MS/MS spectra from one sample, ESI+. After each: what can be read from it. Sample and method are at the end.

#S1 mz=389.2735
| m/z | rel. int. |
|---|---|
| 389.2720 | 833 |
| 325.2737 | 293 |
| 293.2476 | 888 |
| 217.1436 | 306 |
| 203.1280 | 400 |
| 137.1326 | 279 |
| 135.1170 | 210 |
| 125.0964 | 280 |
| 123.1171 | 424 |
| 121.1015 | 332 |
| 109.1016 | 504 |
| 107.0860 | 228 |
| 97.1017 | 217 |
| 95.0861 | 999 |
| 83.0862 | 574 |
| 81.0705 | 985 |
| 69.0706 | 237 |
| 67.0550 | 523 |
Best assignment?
Formula candidates: C21H41O4S+ 0.44. Fragments with one fitting formula: 137.1326 C10H17+, 135.1170 C10H15+, 123.1171 C9H15+, 121.1015 C9H13+, 109.1016 C8H13+, 107.0860 C8H11+, 97.1017 C7H13+, 95.0861 C7H11+, 83.0862 C6H11+, 81.0705 C6H9+, 69.0706 C5H9+, 67.0550 C5H7+. Observed at 650 s.

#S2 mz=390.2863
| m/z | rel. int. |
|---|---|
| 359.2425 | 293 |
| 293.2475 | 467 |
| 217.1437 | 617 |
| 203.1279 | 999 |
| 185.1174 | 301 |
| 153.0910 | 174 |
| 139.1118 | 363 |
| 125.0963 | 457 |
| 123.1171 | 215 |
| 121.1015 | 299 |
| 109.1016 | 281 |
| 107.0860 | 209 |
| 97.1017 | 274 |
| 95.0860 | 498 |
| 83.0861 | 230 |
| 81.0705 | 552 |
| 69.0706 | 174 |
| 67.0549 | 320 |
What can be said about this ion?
Tentative composition C20H40NO6+. (p = 0.85). Observed at 650 s.
Assigned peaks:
- 359.2425 = C19H35O6+
- 293.2475 = C19H33O2+
- 217.1437 = C11H21O4+
- 203.1279 = C10H19O4+
- 185.1174 = C10H17O3+
- 153.0910 = C9H13O2+
- 139.1118 = C9H15O+
- 125.0963 = C8H13O+
- 123.1171 = C9H15+
- 121.1015 = C9H13+
- 109.1016 = C8H13+
- 107.0860 = C8H11+
- 97.1017 = C7H13+
- 95.0860 = C7H11+
- 83.0861 = C6H11+
- 81.0705 = C6H9+
- 69.0706 = C5H9+
- 67.0549 = C5H7+

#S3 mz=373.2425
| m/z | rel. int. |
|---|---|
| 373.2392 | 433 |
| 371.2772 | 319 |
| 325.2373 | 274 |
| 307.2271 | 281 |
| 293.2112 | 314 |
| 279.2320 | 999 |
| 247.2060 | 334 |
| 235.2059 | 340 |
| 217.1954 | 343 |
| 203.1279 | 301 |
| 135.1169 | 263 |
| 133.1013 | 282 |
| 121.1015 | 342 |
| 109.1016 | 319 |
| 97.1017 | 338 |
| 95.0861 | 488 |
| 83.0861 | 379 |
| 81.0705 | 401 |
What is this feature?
Tentative composition C20H37O4S+. (p = 0.53). Observed at 652 s.
Assigned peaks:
- 373.2392 = C20H37O4S+ (precursor)
- 325.2373 = C19H33O4+
- 307.2271 = C19H31O3+
- 293.2112 = C18H29O3+
- 279.2320 = C18H31O2+
- 247.2060 = C17H27O+
- 235.2059 = C16H27O+
- 217.1954 = C16H25+
- 203.1279 = C10H19O4+
- 135.1169 = C10H15+
- 133.1013 = C10H13+
- 121.1015 = C9H13+
- 109.1016 = C8H13+
- 97.1017 = C7H13+
- 95.0861 = C7H11+
- 83.0861 = C6H11+
- 81.0705 = C6H9+

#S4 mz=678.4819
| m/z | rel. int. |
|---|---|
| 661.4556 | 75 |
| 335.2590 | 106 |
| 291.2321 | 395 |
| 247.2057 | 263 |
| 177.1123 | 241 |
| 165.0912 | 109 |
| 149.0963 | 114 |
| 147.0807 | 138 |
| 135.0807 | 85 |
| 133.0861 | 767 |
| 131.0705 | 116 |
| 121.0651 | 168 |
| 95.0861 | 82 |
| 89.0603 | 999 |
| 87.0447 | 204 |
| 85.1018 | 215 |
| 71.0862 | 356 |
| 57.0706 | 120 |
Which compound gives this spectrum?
[M+NH4]+ of C35H64O11; a weak lead is CCCCCCCCCc1ccc(OCCOCCOCCOCCOCCOCCOCCOCCOCCOCCO)cc1 or something close to it. (p = 0.52). Observed at 652 s.
Assigned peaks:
- 661.4556 = C35H65O11+
- 335.2590 = C21H35O3+
- 291.2321 = C19H31O2+
- 247.2057 = C17H27O+
- 177.1123 = C8H17O4+
- 165.0912 = C10H13O2+
- 149.0963 = C10H13O+
- 147.0807 = C10H11O+
- 135.0807 = C9H11O+
- 133.0861 = C6H13O3+
- 131.0705 = C6H11O3+
- 121.0651 = C8H9O+
- 95.0861 = C7H11+
- 89.0603 = C4H9O2+
- 87.0447 = C4H7O2+
- 85.1018 = C6H13+
- 71.0862 = C5H11+
- 57.0706 = C4H9+
Chance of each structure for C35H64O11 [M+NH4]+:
- CCCCCCCCCc1ccc(OCCOCCOCCOCCOCCOCCOCCOCCOCCOCCO)cc1 0.17
- CCCCCCC(C)(C)c1ccc(OCCOCCOCCOCCOCCOCCOCCOCCOCCOCCO)cc1 0.14
- CC(C)CC(C)CC(C)c1ccc(OCCOCCOCCOCCOCCOCCOCCOCCOCCOCCO)cc1 0.06
- other 0.63

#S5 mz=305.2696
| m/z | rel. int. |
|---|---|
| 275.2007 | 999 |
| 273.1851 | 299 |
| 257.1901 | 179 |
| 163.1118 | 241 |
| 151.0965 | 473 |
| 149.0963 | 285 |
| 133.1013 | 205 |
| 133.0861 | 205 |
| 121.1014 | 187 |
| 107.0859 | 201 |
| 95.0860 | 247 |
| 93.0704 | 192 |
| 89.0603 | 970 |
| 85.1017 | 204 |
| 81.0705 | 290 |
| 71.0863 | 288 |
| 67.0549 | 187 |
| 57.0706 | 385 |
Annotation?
Composition C17H37O4+; not identified further. (p = 1.00). Observed at 652 s.
Assigned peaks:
- 151.0965 = C6H15O4+
- 133.1013 = C10H13+
- 121.1014 = C9H13+
- 107.0859 = C8H11+
- 95.0860 = C7H11+
- 93.0704 = C7H9+
- 85.1017 = C6H13+
- 81.0705 = C6H9+
- 71.0863 = C5H11+
- 67.0549 = C5H7+
- 57.0706 = C4H9+

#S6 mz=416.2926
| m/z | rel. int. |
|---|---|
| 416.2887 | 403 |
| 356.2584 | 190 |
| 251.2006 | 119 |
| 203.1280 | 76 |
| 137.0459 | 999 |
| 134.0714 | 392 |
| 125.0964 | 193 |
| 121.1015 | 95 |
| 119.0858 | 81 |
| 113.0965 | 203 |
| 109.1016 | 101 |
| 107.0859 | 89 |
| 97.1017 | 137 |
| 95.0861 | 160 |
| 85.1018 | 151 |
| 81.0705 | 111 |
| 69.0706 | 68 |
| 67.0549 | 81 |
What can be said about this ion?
Fragments with one fitting formula: 134.0714 C7H8N3+, 121.1015 C9H13+, 119.0858 C9H11+, 113.0965 C7H13O+, 109.1016 C8H13+, 107.0859 C8H11+, 97.1017 C7H13+, 95.0861 C7H11+, 85.1018 C6H13+, 81.0705 C6H9+, 69.0706 C5H9+, 67.0549 C5H7+. Observed at 653 s.

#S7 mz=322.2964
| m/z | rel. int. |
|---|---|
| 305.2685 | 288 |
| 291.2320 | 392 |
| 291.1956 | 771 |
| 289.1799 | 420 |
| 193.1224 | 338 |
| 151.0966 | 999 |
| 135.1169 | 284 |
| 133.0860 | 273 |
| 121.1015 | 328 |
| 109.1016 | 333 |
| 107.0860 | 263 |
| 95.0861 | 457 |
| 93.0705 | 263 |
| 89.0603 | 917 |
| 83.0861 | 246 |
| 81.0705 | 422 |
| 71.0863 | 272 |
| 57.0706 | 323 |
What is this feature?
C17H40NO4+; most likely C17H36O4 as [M+NH4]+. No structure assigned. (p = 0.85). Observed at 653 s.
Assigned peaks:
- 305.2685 = C17H37O4+
- 151.0966 = C6H15O4+
- 135.1169 = C10H15+
- 121.1015 = C9H13+
- 109.1016 = C8H13+
- 107.0860 = C8H11+
- 95.0861 = C7H11+
- 93.0705 = C7H9+
- 83.0861 = C6H11+
- 81.0705 = C6H9+
- 71.0863 = C5H11+
- 57.0706 = C4H9+

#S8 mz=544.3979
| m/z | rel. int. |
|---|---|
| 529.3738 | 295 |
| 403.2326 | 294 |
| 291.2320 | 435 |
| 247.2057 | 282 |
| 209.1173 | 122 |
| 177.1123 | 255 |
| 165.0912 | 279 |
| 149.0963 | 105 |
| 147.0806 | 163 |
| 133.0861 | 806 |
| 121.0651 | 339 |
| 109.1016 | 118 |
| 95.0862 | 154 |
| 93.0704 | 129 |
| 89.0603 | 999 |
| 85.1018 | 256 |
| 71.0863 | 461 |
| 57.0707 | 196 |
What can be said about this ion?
Formula candidates: C28H54N3O7+ 0.16. Fragments with one fitting formula: 109.1016 C8H13+, 95.0862 C7H11+, 93.0704 C7H9+, 89.0603 C4H9O2+, 85.1018 C6H13+, 71.0863 C5H11+, 57.0707 C4H9+. Observed at 654 s.

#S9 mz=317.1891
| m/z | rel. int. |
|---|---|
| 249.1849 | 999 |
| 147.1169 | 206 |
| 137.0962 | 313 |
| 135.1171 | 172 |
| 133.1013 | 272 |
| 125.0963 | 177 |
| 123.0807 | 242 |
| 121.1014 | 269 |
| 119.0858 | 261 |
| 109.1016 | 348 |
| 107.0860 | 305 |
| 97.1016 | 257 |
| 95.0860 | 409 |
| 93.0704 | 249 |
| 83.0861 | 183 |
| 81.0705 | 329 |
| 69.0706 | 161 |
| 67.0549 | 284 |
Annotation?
Tentative composition C15H29N2O3S+. The call may need more than this one scan. (p = 0.67). Observed at 654 s.
Assigned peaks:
- 147.1169 = C11H15+
- 137.0962 = C9H13O+
- 135.1171 = C10H15+
- 133.1013 = C10H13+
- 125.0963 = C8H13O+
- 123.0807 = C8H11O+
- 121.1014 = C9H13+
- 119.0858 = C9H11+
- 109.1016 = C8H13+
- 107.0860 = C8H11+
- 97.1016 = C7H13+
- 95.0860 = C7H11+
- 93.0704 = C7H9+
- 83.0861 = C6H11+
- 81.0705 = C6H9+
- 69.0706 = C5H9+
- 67.0549 = C5H7+
Chance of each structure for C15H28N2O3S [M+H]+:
- CCCCCCCCCC1NC(C(=O)NCC(=O)O)CS1 (in silico) 0.14
- other 0.86

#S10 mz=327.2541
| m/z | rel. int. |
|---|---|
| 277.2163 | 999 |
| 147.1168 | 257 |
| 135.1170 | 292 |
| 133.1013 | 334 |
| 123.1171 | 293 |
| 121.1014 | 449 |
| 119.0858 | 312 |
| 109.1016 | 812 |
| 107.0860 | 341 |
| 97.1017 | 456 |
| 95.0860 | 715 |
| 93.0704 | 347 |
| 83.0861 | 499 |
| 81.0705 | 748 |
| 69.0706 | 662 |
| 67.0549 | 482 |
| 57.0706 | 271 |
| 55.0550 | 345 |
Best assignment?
Tentative composition C19H35O4+. (p = 0.73). Observed at 655 s.
Assigned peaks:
- 277.2163 = C18H29O2+
- 147.1168 = C11H15+
- 135.1170 = C10H15+
- 133.1013 = C10H13+
- 123.1171 = C9H15+
- 121.1014 = C9H13+
- 119.0858 = C9H11+
- 109.1016 = C8H13+
- 107.0860 = C8H11+
- 97.1017 = C7H13+
- 95.0860 = C7H11+
- 93.0704 = C7H9+
- 83.0861 = C6H11+
- 81.0705 = C6H9+
- 69.0706 = C5H9+
- 67.0549 = C5H7+
- 57.0706 = C4H9+
- 55.0550 = C4H7+

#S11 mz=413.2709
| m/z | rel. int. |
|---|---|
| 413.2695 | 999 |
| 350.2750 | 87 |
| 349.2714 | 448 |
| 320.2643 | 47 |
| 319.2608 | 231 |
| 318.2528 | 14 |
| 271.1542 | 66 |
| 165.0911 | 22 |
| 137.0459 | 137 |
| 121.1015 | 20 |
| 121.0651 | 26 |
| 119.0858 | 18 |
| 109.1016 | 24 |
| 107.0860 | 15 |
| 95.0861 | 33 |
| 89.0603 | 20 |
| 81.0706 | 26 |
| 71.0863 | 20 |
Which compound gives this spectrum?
Fragments with one fitting formula: 109.1016 C8H13+, 95.0861 C7H11+, 81.0706 C6H9+. Observed at 656 s.

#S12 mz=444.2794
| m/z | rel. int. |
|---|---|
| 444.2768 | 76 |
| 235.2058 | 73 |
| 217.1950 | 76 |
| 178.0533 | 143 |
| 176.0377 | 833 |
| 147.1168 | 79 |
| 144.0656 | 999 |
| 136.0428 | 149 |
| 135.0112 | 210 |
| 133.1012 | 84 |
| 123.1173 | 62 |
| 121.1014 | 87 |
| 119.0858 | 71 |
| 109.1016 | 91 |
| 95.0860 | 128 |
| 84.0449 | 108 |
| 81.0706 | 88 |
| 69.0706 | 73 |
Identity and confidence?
Formula candidates: C23H42NO5S+ 0.86. If C23H42NO5S+: main product ions: 235.2058 C16H27O+, 217.1950 C16H25+, 178.0533 C6H12NO3S+, 176.0377 C6H10NO3S+, 147.1168 C11H15+, 144.0656 C6H10NO3+, 136.0428 C4H10NO2S+, 135.0112 C4H7O3S+, 133.1012 C10H13+, 123.1173 C9H15+, 121.1014 C9H13+, 119.0858 C9H11+, 109.1016 C8H13+, 95.0860 C7H11+, 84.0449 C4H6NO+, 81.0706 C6H9+, 69.0706 C5H9+. Observed at 656 s.

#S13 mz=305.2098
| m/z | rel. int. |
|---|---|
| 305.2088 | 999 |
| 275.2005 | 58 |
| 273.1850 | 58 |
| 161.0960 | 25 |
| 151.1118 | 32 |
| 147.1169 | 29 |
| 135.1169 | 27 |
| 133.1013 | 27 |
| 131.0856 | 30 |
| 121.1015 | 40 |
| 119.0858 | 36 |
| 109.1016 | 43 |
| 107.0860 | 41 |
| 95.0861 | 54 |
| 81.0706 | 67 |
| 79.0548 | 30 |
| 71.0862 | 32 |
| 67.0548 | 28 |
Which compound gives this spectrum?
Fragments with one fitting formula: 147.1169 C11H15+, 135.1169 C10H15+, 133.1013 C10H13+, 131.0856 C10H11+, 121.1015 C9H13+, 119.0858 C9H11+, 109.1016 C8H13+, 107.0860 C8H11+, 95.0861 C7H11+, 81.0706 C6H9+, 79.0548 C6H7+, 71.0862 C5H11+, 67.0548 C5H7+. Observed at 657 s.

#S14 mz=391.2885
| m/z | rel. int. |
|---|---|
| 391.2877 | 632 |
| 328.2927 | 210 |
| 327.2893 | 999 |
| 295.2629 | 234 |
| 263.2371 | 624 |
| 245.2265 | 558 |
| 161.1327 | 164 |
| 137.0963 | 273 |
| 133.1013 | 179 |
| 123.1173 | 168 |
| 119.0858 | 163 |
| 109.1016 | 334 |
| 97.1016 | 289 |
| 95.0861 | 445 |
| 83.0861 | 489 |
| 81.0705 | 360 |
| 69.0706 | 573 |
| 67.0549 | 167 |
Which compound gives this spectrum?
Formula candidates: C21H43O4S+ 0.36. Fragments with one fitting formula: 161.1327 C12H17+, 133.1013 C10H13+, 123.1173 C9H15+, 119.0858 C9H11+, 109.1016 C8H13+, 97.1016 C7H13+, 95.0861 C7H11+, 83.0861 C6H11+, 81.0705 C6H9+, 69.0706 C5H9+, 67.0549 C5H7+. Observed at 657 s.

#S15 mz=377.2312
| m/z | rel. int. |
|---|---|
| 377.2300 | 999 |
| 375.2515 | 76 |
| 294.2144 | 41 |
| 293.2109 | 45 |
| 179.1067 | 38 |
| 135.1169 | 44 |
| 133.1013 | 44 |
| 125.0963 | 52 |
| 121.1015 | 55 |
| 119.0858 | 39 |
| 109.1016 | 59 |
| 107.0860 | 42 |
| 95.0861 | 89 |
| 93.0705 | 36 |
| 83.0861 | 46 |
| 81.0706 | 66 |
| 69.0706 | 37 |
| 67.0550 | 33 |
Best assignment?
Tentative composition C20H34NaO5+. (p = 0.81). Observed at 658 s.
Assigned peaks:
- 377.2300 = C20H34NaO5+ (precursor)
- 179.1067 = C11H15O2+
- 135.1169 = C10H15+
- 133.1013 = C10H13+
- 125.0963 = C8H13O+
- 121.1015 = C9H13+
- 119.0858 = C9H11+
- 109.1016 = C8H13+
- 107.0860 = C8H11+
- 95.0861 = C7H11+
- 93.0705 = C7H9+
- 83.0861 = C6H11+
- 81.0706 = C6H9+
- 69.0706 = C5H9+
- 67.0550 = C5H7+

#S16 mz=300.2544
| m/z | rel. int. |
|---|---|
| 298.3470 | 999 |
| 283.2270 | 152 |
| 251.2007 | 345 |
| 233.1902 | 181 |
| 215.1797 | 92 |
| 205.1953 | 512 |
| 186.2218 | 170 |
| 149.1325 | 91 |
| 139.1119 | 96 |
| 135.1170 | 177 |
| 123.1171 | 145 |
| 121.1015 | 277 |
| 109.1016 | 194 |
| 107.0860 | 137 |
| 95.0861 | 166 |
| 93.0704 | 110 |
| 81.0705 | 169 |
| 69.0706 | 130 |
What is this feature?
C17H34NO3+; most likely C17H30O3 as [M+NH4]+. No structure assigned. (p = 0.99). Observed at 660 s.
Assigned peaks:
- 283.2270 = C17H31O3+
- 251.2007 = C16H27O2+
- 233.1902 = C16H25O+
- 215.1797 = C16H23+
- 205.1953 = C15H25+
- 186.2218 = C12H28N+
- 149.1325 = C11H17+
- 139.1119 = C9H15O+
- 135.1170 = C10H15+
- 123.1171 = C9H15+
- 121.1015 = C9H13+
- 109.1016 = C8H13+
- 107.0860 = C8H11+
- 95.0861 = C7H11+
- 93.0704 = C7H9+
- 81.0705 = C6H9+
- 69.0706 = C5H9+

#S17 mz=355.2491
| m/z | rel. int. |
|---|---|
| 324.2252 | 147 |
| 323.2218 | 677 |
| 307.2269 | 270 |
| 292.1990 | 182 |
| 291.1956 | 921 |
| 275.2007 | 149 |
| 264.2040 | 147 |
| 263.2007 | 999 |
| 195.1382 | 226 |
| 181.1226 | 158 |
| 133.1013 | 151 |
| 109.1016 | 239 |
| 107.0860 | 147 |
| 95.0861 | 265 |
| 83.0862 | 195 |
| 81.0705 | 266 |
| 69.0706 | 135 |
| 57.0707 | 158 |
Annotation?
C20H35O5+; most likely C20H34O5 as [M+H]+. No structure assigned. (p = 0.85). Observed at 660 s.
Assigned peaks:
- 323.2218 = C19H31O4+
- 307.2269 = C19H31O3+
- 291.1956 = C18H27O3+
- 275.2007 = C18H27O2+
- 263.2007 = C17H27O2+
- 195.1382 = C12H19O2+
- 181.1226 = C11H17O2+
- 133.1013 = C10H13+
- 109.1016 = C8H13+
- 107.0860 = C8H11+
- 95.0861 = C7H11+
- 83.0862 = C6H11+
- 81.0705 = C6H9+
- 69.0706 = C5H9+
- 57.0707 = C4H9+

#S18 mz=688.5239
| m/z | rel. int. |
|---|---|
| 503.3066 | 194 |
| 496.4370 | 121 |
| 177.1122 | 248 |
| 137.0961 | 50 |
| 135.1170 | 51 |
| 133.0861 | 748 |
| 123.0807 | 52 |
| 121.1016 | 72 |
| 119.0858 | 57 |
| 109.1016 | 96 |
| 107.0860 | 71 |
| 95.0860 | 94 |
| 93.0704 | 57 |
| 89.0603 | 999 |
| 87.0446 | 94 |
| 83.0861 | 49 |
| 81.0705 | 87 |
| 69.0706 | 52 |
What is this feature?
C34H74NO12+; most likely C34H70O12 as [M+NH4]+. No structure assigned. Likely class: Organooxygen compounds. (p = 0.82). Observed at 661 s.
Assigned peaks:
- 503.3066 = C22H47O12+
- 177.1122 = C8H17O4+
- 137.0961 = C9H13O+
- 135.1170 = C10H15+
- 133.0861 = C6H13O3+
- 123.0807 = C8H11O+
- 121.1016 = C9H13+
- 119.0858 = C9H11+
- 109.1016 = C8H13+
- 107.0860 = C8H11+
- 95.0860 = C7H11+
- 93.0704 = C7H9+
- 89.0603 = C4H9O2+
- 87.0446 = C4H7O2+
- 83.0861 = C6H11+
- 81.0705 = C6H9+
- 69.0706 = C5H9+
Chance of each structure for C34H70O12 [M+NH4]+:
- CCCCCCCCCCCCOCCOCCOCCOCCOCCOCCOCCOCCOCCOCCOCCO 0.36
- CCCCCCCCCCC(C)OCCOCCOCCOCCOCCOCCOCCOCCOCCOCCOCCO (in silico) 0.04
- other 0.60

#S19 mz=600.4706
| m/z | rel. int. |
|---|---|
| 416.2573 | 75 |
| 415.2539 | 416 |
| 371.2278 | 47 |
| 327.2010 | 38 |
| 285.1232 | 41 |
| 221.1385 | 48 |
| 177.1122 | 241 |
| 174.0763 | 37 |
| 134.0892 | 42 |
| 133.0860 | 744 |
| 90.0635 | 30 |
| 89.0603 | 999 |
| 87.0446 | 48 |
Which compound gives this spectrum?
Likely Polidocanol, CCCCCCCCCCCCOCCOCCOCCOCCOCCOCCOCCOCCOCCO or a close isomer (C30H62O10, [M+NH4]+). (p = 0.71). Observed at 661 s.
Assigned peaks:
- 415.2539 = C18H39O10+
- 371.2278 = C16H35O9+
- 221.1385 = C10H21O5+
- 177.1122 = C8H17O4+
- 133.0860 = C6H13O3+
- 89.0603 = C4H9O2+
- 87.0446 = C4H7O2+
Chance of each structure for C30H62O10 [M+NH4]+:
- Polidocanol, CCCCCCCCCCCCOCCOCCOCCOCCOCCOCCOCCOCCOCCO 0.71
- other 0.29

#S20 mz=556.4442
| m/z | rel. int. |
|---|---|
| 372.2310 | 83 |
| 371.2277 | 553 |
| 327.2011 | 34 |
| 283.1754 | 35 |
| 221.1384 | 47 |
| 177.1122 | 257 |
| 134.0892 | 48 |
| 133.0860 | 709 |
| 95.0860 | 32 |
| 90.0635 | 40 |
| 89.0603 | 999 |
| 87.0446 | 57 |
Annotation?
Likely Octaethylene glycol monododecyl ether, CCCCCCCCCCCCOCCOCCOCCOCCOCCOCCOCCOCCO or a close isomer (C28H58O9, [M+NH4]+). Likely class: Organooxygen compounds. (p = 0.73). Observed at 661 s.
Assigned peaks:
- 371.2277 = C16H35O9+
- 221.1384 = C10H21O5+
- 177.1122 = C8H17O4+
- 133.0860 = C6H13O3+
- 89.0603 = C4H9O2+
- 87.0446 = C4H7O2+
Chance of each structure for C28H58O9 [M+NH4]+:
- Octaethylene glycol monododecyl ether, CCCCCCCCCCCCOCCOCCOCCOCCOCCOCCOCCOCCO 0.73
- other 0.27

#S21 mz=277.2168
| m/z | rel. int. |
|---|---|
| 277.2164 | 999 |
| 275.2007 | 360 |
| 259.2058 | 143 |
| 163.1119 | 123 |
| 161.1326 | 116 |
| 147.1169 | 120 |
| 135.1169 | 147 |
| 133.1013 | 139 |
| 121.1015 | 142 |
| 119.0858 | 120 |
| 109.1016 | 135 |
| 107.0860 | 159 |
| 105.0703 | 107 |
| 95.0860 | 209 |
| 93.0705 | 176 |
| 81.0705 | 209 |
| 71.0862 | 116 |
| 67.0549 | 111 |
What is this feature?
Composition C18H29O2+; not identified further. (p = 1.00). Observed at 662 s.
Assigned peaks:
- 277.2164 = C18H29O2+ (precursor)
- 259.2058 = C18H27O+
- 163.1119 = C11H15O+
- 161.1326 = C12H17+
- 147.1169 = C11H15+
- 135.1169 = C10H15+
- 133.1013 = C10H13+
- 121.1015 = C9H13+
- 119.0858 = C9H11+
- 109.1016 = C8H13+
- 107.0860 = C8H11+
- 105.0703 = C8H9+
- 95.0860 = C7H11+
- 93.0705 = C7H9+
- 81.0705 = C6H9+
- 71.0862 = C5H11+
- 67.0549 = C5H7+

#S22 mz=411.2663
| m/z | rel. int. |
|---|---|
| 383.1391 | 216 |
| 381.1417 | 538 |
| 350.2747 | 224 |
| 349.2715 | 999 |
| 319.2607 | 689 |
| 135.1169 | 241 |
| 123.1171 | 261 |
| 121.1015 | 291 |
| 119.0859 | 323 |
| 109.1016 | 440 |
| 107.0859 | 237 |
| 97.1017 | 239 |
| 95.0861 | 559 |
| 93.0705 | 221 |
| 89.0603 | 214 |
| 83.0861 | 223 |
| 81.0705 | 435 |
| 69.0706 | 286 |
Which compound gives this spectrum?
Fragments with one fitting formula: 135.1169 C10H15+, 123.1171 C9H15+, 121.1015 C9H13+, 119.0859 C9H11+, 109.1016 C8H13+, 107.0859 C8H11+, 97.1017 C7H13+, 95.0861 C7H11+, 93.0705 C7H9+, 89.0603 C4H9O2+, 83.0861 C6H11+, 81.0705 C6H9+, 69.0706 C5H9+. Observed at 663 s.

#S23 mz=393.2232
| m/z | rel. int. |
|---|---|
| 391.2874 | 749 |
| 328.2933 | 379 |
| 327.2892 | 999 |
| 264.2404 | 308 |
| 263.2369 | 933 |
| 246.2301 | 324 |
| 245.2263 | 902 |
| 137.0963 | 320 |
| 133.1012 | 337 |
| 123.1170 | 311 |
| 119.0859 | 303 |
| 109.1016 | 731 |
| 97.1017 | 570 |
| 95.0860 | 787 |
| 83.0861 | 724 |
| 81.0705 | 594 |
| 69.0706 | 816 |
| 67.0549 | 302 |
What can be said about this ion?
Fragments with one fitting formula: 133.1012 C10H13+, 123.1170 C9H15+, 119.0859 C9H11+, 109.1016 C8H13+, 97.1017 C7H13+, 95.0860 C7H11+, 83.0861 C6H11+, 81.0705 C6H9+, 69.0706 C5H9+, 67.0549 C5H7+. Observed at 665 s.

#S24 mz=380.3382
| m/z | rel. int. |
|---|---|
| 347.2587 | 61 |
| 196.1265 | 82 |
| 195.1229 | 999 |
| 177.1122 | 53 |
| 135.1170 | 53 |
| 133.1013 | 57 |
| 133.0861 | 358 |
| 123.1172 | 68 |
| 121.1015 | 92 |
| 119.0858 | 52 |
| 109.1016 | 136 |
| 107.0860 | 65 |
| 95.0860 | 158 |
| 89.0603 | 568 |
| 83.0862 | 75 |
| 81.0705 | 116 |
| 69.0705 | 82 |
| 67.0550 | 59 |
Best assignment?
[M+NH4]+ of C20H42O5; a weak lead is 3,6,9,12-Tetraoxatetracosan-1-ol, CCCCCCCCCCCCOCCOCCOCCOCCO or something close to it. Likely class: Organooxygen compounds. (p = 0.54). Observed at 666 s.
Assigned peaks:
- 195.1229 = C8H19O5+
- 135.1170 = C10H15+
- 133.1013 = C10H13+
- 123.1172 = C9H15+
- 121.1015 = C9H13+
- 119.0858 = C9H11+
- 109.1016 = C8H13+
- 107.0860 = C8H11+
- 95.0860 = C7H11+
- 83.0862 = C6H11+
- 81.0705 = C6H9+
- 69.0705 = C5H9+
- 67.0550 = C5H7+
Chance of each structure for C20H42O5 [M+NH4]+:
- 3,6,9,12-Tetraoxatetracosan-1-ol, CCCCCCCCCCCCOCCOCCOCCOCCO 0.54
- other 0.46

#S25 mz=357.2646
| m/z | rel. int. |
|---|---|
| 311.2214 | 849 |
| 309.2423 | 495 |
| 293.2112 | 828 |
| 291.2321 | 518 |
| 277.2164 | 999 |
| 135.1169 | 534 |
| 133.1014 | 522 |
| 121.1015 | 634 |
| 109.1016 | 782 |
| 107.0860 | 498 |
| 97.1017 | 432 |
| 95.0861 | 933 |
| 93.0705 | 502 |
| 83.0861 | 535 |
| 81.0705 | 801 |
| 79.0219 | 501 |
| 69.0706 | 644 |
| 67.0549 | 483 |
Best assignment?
C20H37O5+; most likely C20H36O5 as [M+H]+. No structure assigned. (p = 0.86). Observed at 666 s.
Assigned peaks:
- 311.2214 = C18H31O4+
- 309.2423 = C19H33O3+
- 293.2112 = C18H29O3+
- 291.2321 = C19H31O2+
- 277.2164 = C18H29O2+
- 135.1169 = C10H15+
- 133.1014 = C10H13+
- 121.1015 = C9H13+
- 109.1016 = C8H13+
- 107.0860 = C8H11+
- 97.1017 = C7H13+
- 95.0861 = C7H11+
- 93.0705 = C7H9+
- 83.0861 = C6H11+
- 81.0705 = C6H9+
- 69.0706 = C5H9+
- 67.0549 = C5H7+

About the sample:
Listed for the study as a whole: Synechococcus, environmental samples
MS platform: Q Exactive HF-X
Preparation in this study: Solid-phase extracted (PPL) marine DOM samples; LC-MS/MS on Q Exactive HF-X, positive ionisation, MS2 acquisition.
Method: positive mode, MS2, Q Exactive HF-X
Data set: DOM Interlab-LCMS 2021 - lab 18
